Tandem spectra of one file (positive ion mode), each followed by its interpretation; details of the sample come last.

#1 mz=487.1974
131.0495	100	C9H7O+
105.0705	42	C8H9+
105.0341	41	C7H5O+
103.0548	19	C8H7+
91.0551	16	C7H7+
169.0130	13	C7H5O5+
305.0815	12
363.1223	9
469.1853	8
95.0499	8	C6H7O+
181.0138	7	C8H5O5+
305.1366	7
205.0504	6	C11H9O4+
320.1057	6
255.0660	6	C15H11O4+
107.0498	6	C7H7O+
147.0438	6	C9H7O2+
227.0549	4
ID: Ion formula probably C26H31O9+. A better scan would help confirm this. (p = 0.60). RT = 204 s

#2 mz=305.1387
105.0701	100	C8H9+
113.0599	67	C6H9O2+
133.0647	38	C9H9O+
175.0751	34	C11H11O2+
71.0499	18	C4H7O+
95.0495	17	C6H7O+
67.0550	12	C5H7+
129.0698	12	C10H9+
91.0547	9	C7H7+
193.0856	8
85.0653	4	C5H9O+
305.1378	3	C17H21O5+ (precursor)
157.0648	3
259.1326	2
ID: Ion C17H21O5+, likely [M+H]+ of C17H20O5; structure open. (p = 0.87). RT = 204 s

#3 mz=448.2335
263.1282	100	C15H19O4+
105.0705	55	C8H9+
253.1437	37	C14H21O4+
407.1833	31
221.0815	30	C12H13O4+
281.1388	28	C15H21O5+
413.1974	22	C24H29O6+
191.0702	20	C11H11O3+
245.1172	19
151.0392	16	C8H7O3+
217.1229	13	C14H17O2+
175.0757	13	C11H11O2+
203.0702	11	C12H11O3+
175.1121	10	C12H15O+
203.1066	10	C13H15O2+
169.0499	10	C8H9O4+
139.0392	9	C7H7O3+
123.0810	8	C8H11O+
ID: Ion formula probably C24H34NO7+. (p = 0.62). RT = 202 s

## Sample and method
Species: Secamone ligustrifolia
MS platform: Q Exactive
Method: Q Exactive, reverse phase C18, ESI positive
Material: leaves
Extract: ethyl acetate (100%)
Project: sdiv ecometabolomics toydataset
